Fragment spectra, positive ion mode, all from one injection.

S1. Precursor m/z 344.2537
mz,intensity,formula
86.0969,100,C5H12N+
185.1648,71,C10H21N2O+ (loss of C7H13NO3)
213.1597,26,C11H21N2O2+ (loss of C6H13NO2)
182.0529,25,
181.0494,19,C9H9O4+ (loss of C8H25N3)
193.0494,15,
186.1681,9,
187.1439,9,C9H19N2O2+ (loss of C8H15NO2)
215.1389,8,C10H19N2O3+ (loss of C7H15NO)
123.0442,8,C7H7O2+
199.1803,7,C11H23N2O+ (loss of C6H11NO3)
233.1495,7,C10H21N2O4+ (loss of C7H13N)
245.1859,6,C12H25N2O3+ (loss of C5H9NO)
123.1169,5,C9H15+
87.1002,5,
175.0387,5,C10H7O3+ (loss of C7H27N3O)
132.1019,5,C6H14NO2+
327.0850,4,
142.1226,4,C8H16NO+
214.1627,4,
313.1063,4,
99.0444,4,
What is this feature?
Tentatively Val-Leu-Ile, CCC(C)C(NC(=O)C(CC(C)C)NC(=O)C(N)C(C)C)C(=O)O or a related isomer (C17H33N3O4, [M+H]+). Confidence 0.51. Elutes at 2.4 min.

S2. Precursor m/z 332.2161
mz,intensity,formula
173.1284,100,C8H17N2O2+ (loss of C7H13NO3)
86.0969,52,C5H12N+
201.1232,33,C9H17N2O3+ (loss of C6H13NO2)
215.1275,21,C11H19O4+ (loss of C4H11N3O)
219.1339,12,C9H19N2O4+ (loss of C6H11NO)
174.1320,11,
132.1019,9,C6H14NO2+
167.0701,9,C9H11O3+ (loss of C6H19N3O2)
87.0558,7,C3H7N2O+
98.9757,6,
76.0399,6,C2H6NO2+
298.2010,6,
137.0597,5,C8H9O2+ (loss of C7H21N3O3)
223.1693,5,C14H23O2+ (loss of CH7N3O3)
187.1481,5,C14H19+ (loss of CH11N3O5)
95.0860,5,C7H11+
249.1115,4,
163.0753,4,C10H11O2+ (loss of C5H19N3O3)
158.9962,4,
121.1012,4,
107.0858,4,
81.0705,4,
Which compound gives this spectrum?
Ion C15H30N3O5+, likely [M+H]+ of C15H29N3O5; structure open. Confidence 0.80. Elutes at 2.3 min.

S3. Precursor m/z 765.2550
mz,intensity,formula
765.2568,100,C34H46NaO18+ (precursor)
603.2041,27,C28H36NaO13+ (loss of C6H10O5)
604.2079,10,
249.1117,9,C14H17O4+
185.0449,5,C8H9O5+
441.1499,4,C22H26NaO8+
602.2143,2,
250.1189,2,
440.1525,2,
86.0976,2,
601.1959,2,
181.0514,2,
449.1489,2,C15H29O15+
605.2212,1,
219.1049,1,
120.0819,1,
442.1617,1,
309.0976,1,
587.1753,1,
129.1037,1,
136.0770,1,
167.0720,1,
What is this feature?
Likely Eleutheroside E, COc1cc(C2OCC3C(c4cc(OC)c(OC5OC(CO)C(O)C(O)C5O)c(OC)c4)OCC23)cc(OC)c1OC1OC(CO)C(O)C(O)C1O or a close isomer (C34H46O18, [M+Na]+). Likely class: Lignan glycosides. Confidence 0.83. Elutes at 2.3 min.
Chance of each structure for C34H46O18 [M+Na]+: 83% Eleutheroside E, COc1cc(C2OCC3C(c4cc(OC)c(OC5OC(CO)C(O)C(O)C5O)c(OC)c4)OCC23)cc(OC)c1OC1OC(CO)C(O)C(O)C1O; 17% none of these

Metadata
Source: Homo sapiens
Mass spectrometer: Q Exactive
Preparation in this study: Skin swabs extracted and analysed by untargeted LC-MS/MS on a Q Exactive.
This injection: material: skin swab
Title: MS Person Group 2
Accession: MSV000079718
